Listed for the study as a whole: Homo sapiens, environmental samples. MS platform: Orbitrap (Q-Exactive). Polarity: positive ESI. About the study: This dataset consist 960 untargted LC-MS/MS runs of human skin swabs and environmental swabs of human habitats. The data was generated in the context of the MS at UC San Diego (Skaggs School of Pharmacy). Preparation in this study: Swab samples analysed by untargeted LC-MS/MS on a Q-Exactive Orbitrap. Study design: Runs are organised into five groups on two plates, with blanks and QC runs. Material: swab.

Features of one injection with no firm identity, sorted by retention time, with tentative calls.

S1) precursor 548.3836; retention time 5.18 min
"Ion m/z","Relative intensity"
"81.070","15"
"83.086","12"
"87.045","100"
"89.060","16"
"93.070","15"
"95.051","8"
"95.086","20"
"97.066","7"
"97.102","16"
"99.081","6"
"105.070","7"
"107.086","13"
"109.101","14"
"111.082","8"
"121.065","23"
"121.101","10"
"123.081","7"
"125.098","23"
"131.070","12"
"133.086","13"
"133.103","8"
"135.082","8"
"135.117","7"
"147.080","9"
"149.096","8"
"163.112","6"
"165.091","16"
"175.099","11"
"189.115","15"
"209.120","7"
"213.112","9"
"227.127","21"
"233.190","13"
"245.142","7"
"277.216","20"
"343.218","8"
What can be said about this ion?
Low-mass fragments fit 163.112 C11H15O+, 135.117 C10H15+, 133.086 C6H13O3+, 131.070 C6H11O3+, 121.065 C8H9O+, 109.101 C8H13+, 107.086 C8H11+, 105.070 C8H9+, 99.081 C6H11O+, 97.102 C7H13+, 95.086 C7H11+, 93.070 C7H9+, 89.060 C4H9O2+, 87.045 C4H7O2+, 83.086 C6H11+, 81.070 C6H9+. Often a marker: 89.060 (polyethylene glycol unit); isomers are possible. Formula: undetermined. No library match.

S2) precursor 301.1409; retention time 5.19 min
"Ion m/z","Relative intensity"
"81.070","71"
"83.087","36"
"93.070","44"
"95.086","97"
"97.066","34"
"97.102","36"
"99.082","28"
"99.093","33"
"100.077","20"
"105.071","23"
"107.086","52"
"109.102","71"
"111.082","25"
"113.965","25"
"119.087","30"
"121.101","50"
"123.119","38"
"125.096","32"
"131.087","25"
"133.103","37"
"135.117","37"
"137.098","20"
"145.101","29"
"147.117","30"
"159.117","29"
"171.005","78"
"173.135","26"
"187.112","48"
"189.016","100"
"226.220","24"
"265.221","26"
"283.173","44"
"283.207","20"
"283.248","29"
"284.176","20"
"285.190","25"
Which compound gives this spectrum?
Low-mass fragments fit 159.117 C12H15+, 147.117 C11H15+, 145.101 C11H13+, 135.117 C10H15+, 109.102 C8H13+, 107.086 C8H11+, 97.102 C7H13+, 95.086 C7H11+, 93.070 C7H9+, 81.070 C6H9+. Formula: undetermined. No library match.

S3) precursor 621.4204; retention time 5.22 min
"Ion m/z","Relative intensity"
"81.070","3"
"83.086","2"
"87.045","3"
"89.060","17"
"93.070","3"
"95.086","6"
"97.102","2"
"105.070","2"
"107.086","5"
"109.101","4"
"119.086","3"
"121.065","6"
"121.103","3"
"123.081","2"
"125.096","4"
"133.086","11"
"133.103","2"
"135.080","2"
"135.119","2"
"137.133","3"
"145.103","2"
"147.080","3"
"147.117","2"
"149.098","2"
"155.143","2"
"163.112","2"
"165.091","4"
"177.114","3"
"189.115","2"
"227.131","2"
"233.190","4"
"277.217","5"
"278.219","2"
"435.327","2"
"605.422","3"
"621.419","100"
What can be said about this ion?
Best ion formula, uncertain: C30H62NaO11+. This ion alone may not settle the call.
Fragment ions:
- 81.070 C6H9+
- 83.086 C6H11+
- 87.045 C4H7O2+
- 89.060 C4H9O2+
- 93.070 C7H9+
- 95.086 C7H11+
- 97.102 C7H13+
- 105.070 C8H9+
- 107.086 C8H11+
- 109.101 C8H13+
- 119.086 C9H11+
- 121.065 C8H9O+
- 133.086 C6H13O3+
- 137.133 C10H17+
- 147.080 C10H11O+
- 147.117 C11H15+
- 155.143 C10H19O+
- 163.112 C11H15O+
- 165.091 C10H13O2+
- 233.190 C16H25O+
- 277.217 C18H29O2+
- 621.419 C30H62NaO11+ (precursor)

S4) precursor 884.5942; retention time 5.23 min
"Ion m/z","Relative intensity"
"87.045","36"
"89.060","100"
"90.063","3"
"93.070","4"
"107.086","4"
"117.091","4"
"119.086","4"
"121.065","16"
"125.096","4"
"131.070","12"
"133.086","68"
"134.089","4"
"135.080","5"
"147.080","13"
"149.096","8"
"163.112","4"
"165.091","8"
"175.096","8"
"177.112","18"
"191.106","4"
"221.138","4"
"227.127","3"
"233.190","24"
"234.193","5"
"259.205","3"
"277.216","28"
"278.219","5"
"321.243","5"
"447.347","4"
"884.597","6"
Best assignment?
Tentatively CC(C)(C)CC(C)(C)c1ccc(OCCOCCOCCOCCOCCOCCOCCOCCOCCOCCOCCOCCOCCOCCOCCO)cc1 (C44H82O16, [M+NH4]+).
Possible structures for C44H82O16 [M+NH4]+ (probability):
- 0.55 CC(C)(C)CC(C)(C)c1ccc(OCCOCCOCCOCCOCCOCCOCCOCCOCCOCCOCCOCCOCCOCCOCCO)cc1
- 0.45 none of these
Fragment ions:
- 87.045 C4H7O2+
- 89.060 C4H9O2+
- 93.070 C7H9+
- 107.086 C8H11+
- 117.091 C6H13O2+
- 121.065 C8H9O+
- 131.070 C6H11O3+
- 133.086 C6H13O3+
- 147.080 C10H11O+
- 165.091 C10H13O2+
- 175.096 C8H15O4+
- 177.112 C8H17O4+
- 233.190 C16H25O+
- 277.216 C18H29O2+
- 321.243 C20H33O3+
- 884.597 C44H86NO16+ (precursor)

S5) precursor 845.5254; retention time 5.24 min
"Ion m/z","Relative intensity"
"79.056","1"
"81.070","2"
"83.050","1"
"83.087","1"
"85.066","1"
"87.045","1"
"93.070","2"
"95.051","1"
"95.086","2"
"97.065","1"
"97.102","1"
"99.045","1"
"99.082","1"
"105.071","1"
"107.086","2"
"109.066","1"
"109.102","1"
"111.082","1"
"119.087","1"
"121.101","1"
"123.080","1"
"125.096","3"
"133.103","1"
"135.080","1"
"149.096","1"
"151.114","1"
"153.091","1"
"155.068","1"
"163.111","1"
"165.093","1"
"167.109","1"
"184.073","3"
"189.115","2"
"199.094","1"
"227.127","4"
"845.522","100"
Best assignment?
Low-mass fragments fit 163.111 C11H15O+, 109.102 C8H13+, 107.086 C8H11+, 97.102 C7H13+, 97.065 C6H9O+, 95.086 C7H11+, 93.070 C7H9+, 81.070 C6H9+. Formula: undetermined. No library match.

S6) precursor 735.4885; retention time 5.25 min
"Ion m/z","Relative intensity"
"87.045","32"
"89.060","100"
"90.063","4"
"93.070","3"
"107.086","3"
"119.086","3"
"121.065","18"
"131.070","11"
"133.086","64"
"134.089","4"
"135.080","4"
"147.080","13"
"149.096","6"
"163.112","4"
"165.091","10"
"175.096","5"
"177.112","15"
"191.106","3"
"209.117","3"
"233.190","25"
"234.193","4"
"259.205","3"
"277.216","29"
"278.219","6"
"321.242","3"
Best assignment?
Tentatively CC(C)(C)CC(C)(C)c1ccc(OCCOCCOCCOCCOCCOCCOCCOCCOCCOCCOCCOCCO)cc1 (C38H70O13, [M+H]+).
Possible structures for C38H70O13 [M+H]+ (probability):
- 0.50 CC(C)(C)CC(C)(C)c1ccc(OCCOCCOCCOCCOCCOCCOCCOCCOCCOCCOCCOCCO)cc1
- 0.06 CCCCCCCCc1ccc(OCCOCCOCCOCCOCCOCCOCCOCCOCCOCCOCCOCCO)cc1
- 0.44 none of these
Fragment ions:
- 87.045 C4H7O2+
- 89.060 C4H9O2+
- 121.065 C8H9O+
- 131.070 C6H11O3+
- 133.086 C6H13O3+
- 147.080 C10H11O+
- 165.091 C10H13O2+
- 175.096 C8H15O4+
- 177.112 C8H17O4+
- 233.190 C16H25O+
- 277.216 C18H29O2+

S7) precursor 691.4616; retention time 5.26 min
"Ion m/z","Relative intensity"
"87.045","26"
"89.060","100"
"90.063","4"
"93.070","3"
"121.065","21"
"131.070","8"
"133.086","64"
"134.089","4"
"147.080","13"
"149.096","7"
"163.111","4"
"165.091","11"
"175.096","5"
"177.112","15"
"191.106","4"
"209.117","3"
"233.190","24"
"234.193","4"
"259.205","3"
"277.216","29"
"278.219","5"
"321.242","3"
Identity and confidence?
[M+H]+ of C36H66O12; a weak lead is CCCCCCCCc1ccc(OCCOCCOCCOCCOCCOCCOCCOCCOCCOCCOCCO)cc1 or something close to it.
Possible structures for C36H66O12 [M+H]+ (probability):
- 0.22 CCCCCCCCc1ccc(OCCOCCOCCOCCOCCOCCOCCOCCOCCOCCOCCO)cc1
- 0.16 Octoxynol-11, CC(C)(C)CC(C)(C)c1ccc(OCCOCCOCCOCCOCCOCCOCCOCCOCCOCCOCCO)cc1
- 0.62 none of these
Fragment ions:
- 87.045 C4H7O2+
- 89.060 C4H9O2+
- 121.065 C8H9O+
- 131.070 C6H11O3+
- 133.086 C6H13O3+
- 147.080 C10H11O+
- 165.091 C10H13O2+
- 175.096 C8H15O4+
- 177.112 C8H17O4+
- 233.190 C16H25O+
- 277.216 C18H29O2+

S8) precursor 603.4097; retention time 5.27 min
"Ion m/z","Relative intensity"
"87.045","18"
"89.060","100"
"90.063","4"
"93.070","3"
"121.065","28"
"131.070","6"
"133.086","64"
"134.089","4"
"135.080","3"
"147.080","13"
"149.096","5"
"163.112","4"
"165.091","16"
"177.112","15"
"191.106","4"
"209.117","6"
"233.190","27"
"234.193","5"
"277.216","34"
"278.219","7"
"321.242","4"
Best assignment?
Tentatively Igepal CA, CC(C)(C)CC(C)(C)c1ccc(OCCOCCOCCOCCOCCOCCOCCOCCOCCO)cc1 (C32H58O10, [M+H]+). Likely class: Benzene and substituted derivatives.
Possible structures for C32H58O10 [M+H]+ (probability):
- 0.56 Igepal CA, CC(C)(C)CC(C)(C)c1ccc(OCCOCCOCCOCCOCCOCCOCCOCCOCCO)cc1
- 0.44 none of these
Fragment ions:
- 87.045 C4H7O2+
- 89.060 C4H9O2+
- 121.065 C8H9O+
- 131.070 C6H11O3+
- 133.086 C6H13O3+
- 147.080 C10H11O+
- 165.091 C10H13O2+
- 177.112 C8H17O4+
- 209.117 C12H17O3+
- 233.190 C16H25O+
- 277.216 C18H29O2+
- 321.242 C20H33O3+

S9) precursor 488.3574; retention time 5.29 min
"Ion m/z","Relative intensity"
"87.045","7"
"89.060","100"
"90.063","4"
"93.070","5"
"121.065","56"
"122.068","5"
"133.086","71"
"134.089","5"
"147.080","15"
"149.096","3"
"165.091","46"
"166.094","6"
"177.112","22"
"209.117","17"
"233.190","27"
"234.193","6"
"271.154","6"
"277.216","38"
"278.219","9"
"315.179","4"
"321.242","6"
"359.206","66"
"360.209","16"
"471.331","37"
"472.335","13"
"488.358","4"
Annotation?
Tentatively CC(C)(C)CC(C)(C)c1ccc(OCCOCCOCCOCCOCCOCCO)cc1 (C26H46O7, [M+NH4]+). Likely class: Benzene and substituted derivatives.
Possible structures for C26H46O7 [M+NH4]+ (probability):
- 0.62 CC(C)(C)CC(C)(C)c1ccc(OCCOCCOCCOCCOCCOCCO)cc1
- 0.38 none of these
Fragment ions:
- 87.045 C4H7O2+
- 93.070 C7H9+
- 121.065 C8H9O+
- 147.080 C10H11O+
- 165.091 C10H13O2+
- 209.117 C12H17O3+
- 233.190 C16H25O+
- 271.154 C14H23O5+
- 315.179 C16H27O6+
- 359.206 C18H31O7+
- 471.331 C26H47O7+
- 488.358 C26H50NO7+ (precursor)

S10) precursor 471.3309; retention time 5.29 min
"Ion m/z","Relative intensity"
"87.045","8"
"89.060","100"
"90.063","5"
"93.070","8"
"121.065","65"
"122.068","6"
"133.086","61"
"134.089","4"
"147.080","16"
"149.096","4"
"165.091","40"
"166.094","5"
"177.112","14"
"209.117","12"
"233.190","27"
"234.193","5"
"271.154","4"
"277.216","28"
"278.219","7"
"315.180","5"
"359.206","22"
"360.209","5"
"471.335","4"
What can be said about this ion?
[M+H]+ of C26H46O7, probably CC(C)(C)CC(C)(C)c1ccc(OCCOCCOCCOCCOCCOCCO)cc1. Likely class: Benzene and substituted derivatives.
Possible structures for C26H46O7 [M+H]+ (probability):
- 0.71 CC(C)(C)CC(C)(C)c1ccc(OCCOCCOCCOCCOCCOCCO)cc1
- 0.29 none of these
Fragment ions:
- 87.045 C4H7O2+
- 93.070 C7H9+
- 121.065 C8H9O+
- 147.080 C10H11O+
- 165.091 C10H13O2+
- 209.117 C12H17O3+
- 233.190 C16H25O+ from *CCOc1ccc(C(C)(C)CC(C)(C)C)cc1
- 277.216 C18H29O2+ from *CCOCCOc1ccc(C(C)(C)CC(C)(C)C)cc1
- 315.180 C16H27O6+
- 359.206 C18H31O7+ from *c1ccc(OCCOCCOCCOCCOCCOCCO)cc1
- 471.335 C26H47O7+ (precursor)

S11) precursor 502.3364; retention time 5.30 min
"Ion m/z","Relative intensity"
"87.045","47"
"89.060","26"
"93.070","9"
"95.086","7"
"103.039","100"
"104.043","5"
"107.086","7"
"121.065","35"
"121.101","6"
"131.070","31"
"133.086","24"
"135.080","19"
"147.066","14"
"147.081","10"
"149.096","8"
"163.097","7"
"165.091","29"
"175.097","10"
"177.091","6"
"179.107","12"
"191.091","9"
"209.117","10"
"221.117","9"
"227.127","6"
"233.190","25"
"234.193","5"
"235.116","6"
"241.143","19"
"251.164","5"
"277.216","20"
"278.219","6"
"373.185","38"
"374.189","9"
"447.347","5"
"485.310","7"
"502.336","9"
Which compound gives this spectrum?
Tentatively CC(C)(C)CC(C)(C)c1ccc(OCCOCCOCCOCCOCCOCC(=O)O)cc1 (C26H44O8, [M+NH4]+).
Possible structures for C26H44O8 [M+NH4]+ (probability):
- 0.58 CC(C)(C)CC(C)(C)c1ccc(OCCOCCOCCOCCOCCOCC(=O)O)cc1
- 0.12 CCCCCCCCc1ccc(OCCOCCOCCOCCOCCOCC(=O)O)cc1
- 0.03 CCCCCC(C)(C)c1ccc(OCCOCCOCCOCCOCCOCC(=O)O)cc1
- 0.27 none of these
Fragment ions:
- 87.045 C4H7O2+
- 89.060 C4H9O2+
- 93.070 C7H9+
- 95.086 C7H11+
- 103.039 C4H7O3+
- 107.086 C8H11+
- 121.065 C8H9O+
- 131.070 C6H11O3+
- 133.086 C6H13O3+
- 147.066 C6H11O4+
- 147.081 C10H11O+
- 163.097 C7H15O4+
- 165.091 C10H13O2+
- 175.097 C8H15O4+
- 177.091 C11H13O2+
- 179.107 C11H15O2+
- 191.091 C8H15O5+
- 209.117 C12H17O3+
- 221.117 C13H17O3+
- 227.127 C12H19O4+
- 233.190 C16H25O+
- 241.143 C13H21O4+
- 251.164 C15H23O3+
- 277.216 C18H29O2+
- 373.185 C18H29O8+
- 485.310 C26H45O8+
- 502.336 C26H48NO8+ (precursor)

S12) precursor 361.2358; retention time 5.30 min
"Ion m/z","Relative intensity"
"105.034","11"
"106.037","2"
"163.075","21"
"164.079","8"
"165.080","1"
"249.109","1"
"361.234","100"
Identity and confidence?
Best ion formula, uncertain: C20H34NaO4+.
Fragment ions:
- 105.034 C7H5O+
- 163.075 C10H11O2+
- 249.109 C12H18NaO4+
- 361.234 C20H34NaO4+ (precursor)

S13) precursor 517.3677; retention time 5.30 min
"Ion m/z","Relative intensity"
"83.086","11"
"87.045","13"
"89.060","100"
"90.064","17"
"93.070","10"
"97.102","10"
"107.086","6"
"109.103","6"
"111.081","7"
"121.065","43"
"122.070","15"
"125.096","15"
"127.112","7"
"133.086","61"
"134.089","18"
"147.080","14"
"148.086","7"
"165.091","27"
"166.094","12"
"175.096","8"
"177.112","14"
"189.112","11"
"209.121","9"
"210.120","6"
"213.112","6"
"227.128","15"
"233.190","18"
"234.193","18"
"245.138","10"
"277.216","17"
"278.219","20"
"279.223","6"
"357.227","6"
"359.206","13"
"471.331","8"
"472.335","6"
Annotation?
Low-mass fragments fit 133.086 C6H13O3+, 127.112 C8H15O+, 121.065 C8H9O+, 111.081 C7H11O+, 107.086 C8H11+, 97.102 C7H13+, 93.070 C7H9+, 89.060 C4H9O2+, 87.045 C4H7O2+, 83.086 C6H11+. Often a marker: 133.086 (polyethylene glycol unit), 89.060 (polyethylene glycol unit); isomers are possible. Formula: undetermined. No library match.

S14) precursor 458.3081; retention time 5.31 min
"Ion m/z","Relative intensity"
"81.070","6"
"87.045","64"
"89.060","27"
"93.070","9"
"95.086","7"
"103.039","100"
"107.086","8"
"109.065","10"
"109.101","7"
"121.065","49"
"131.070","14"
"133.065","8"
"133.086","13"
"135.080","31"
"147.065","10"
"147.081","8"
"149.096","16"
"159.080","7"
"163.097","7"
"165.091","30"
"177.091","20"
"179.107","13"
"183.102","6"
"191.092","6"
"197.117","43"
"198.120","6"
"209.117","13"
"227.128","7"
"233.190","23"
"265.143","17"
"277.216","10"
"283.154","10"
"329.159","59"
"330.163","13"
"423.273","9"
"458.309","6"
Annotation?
Best ion formula, uncertain: C20H40N7O5+. This spectrum alone may not be enough to confirm it.
Fragment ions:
- 81.070 C6H9+
- 87.045 C4H7O2+
- 93.070 C7H9+
- 95.086 C7H11+
- 103.039 C4H7O3+
- 107.086 C8H11+
- 109.065 C7H9O+
- 109.101 C8H13+
- 121.065 C8H9O+
- 131.070 C6H11O3+
- 133.065 C9H9O+
- 147.065 C6H11O4+
- 147.081 C10H11O+
- 159.080 C11H11O+
- 163.097 C7H15O4+
- 165.091 C10H13O2+
- 177.091 C11H13O2+
- 179.107 C11H15O2+
- 183.102 C10H15O3+
- 197.117 C11H17O3+
- 209.117 C12H17O3+
- 227.128 C12H19O4+
- 265.143 C15H21O4+
- 283.154 C15H23O5+
- 458.309 C20H40N7O5+ (precursor)

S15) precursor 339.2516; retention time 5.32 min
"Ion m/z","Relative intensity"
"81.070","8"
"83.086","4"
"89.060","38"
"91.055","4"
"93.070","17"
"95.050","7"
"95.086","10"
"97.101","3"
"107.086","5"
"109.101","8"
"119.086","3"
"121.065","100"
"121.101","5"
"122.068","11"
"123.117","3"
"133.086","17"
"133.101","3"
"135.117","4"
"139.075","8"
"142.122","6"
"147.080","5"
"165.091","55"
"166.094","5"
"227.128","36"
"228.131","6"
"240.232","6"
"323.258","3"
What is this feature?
Tentatively CC(C)(C)CC(C)(C)c1ccc(OCCOCCOCCO)cc1 (C20H34O4, [M+H]+).
Possible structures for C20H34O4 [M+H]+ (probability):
- 0.62 CC(C)(C)CC(C)(C)c1ccc(OCCOCCOCCO)cc1
- 0.38 none of these
Fragment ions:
- 81.070 C6H9+
- 83.086 C6H11+
- 91.055 C7H7+
- 93.070 C7H9+
- 95.050 C6H7O+
- 95.086 C7H11+
- 107.086 C8H11+
- 109.101 C8H13+
- 121.065 C8H9O+
- 135.117 C10H15+
- 139.075 C8H11O2+
- 147.080 C10H11O+
- 165.091 C10H13O2+
- 227.128 C12H19O4+

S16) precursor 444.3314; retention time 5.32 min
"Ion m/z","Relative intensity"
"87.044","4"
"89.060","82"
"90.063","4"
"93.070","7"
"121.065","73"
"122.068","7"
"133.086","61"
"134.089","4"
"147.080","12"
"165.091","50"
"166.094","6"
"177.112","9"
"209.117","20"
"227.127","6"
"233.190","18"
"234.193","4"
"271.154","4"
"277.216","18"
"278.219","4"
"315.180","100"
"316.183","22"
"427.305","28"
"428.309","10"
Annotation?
Tentatively CC(C)(C)CC(C)(C)c1ccc(OCCOCCOCCOCCOCCO)cc1 (C24H42O6, [M+NH4]+). Likely class: Benzene and substituted derivatives.
Possible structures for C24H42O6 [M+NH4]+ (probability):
- 0.54 CC(C)(C)CC(C)(C)c1ccc(OCCOCCOCCOCCOCCO)cc1
- 0.46 none of these
Fragment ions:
- 93.070 C7H9+
- 121.065 C8H9O+
- 147.080 C10H11O+
- 165.091 C10H13O2+
- 209.117 C12H17O3+
- 227.127 C12H19O4+
- 233.190 C16H25O+
- 271.154 C14H23O5+
- 315.180 C16H27O6+
- 427.305 C24H43O6+
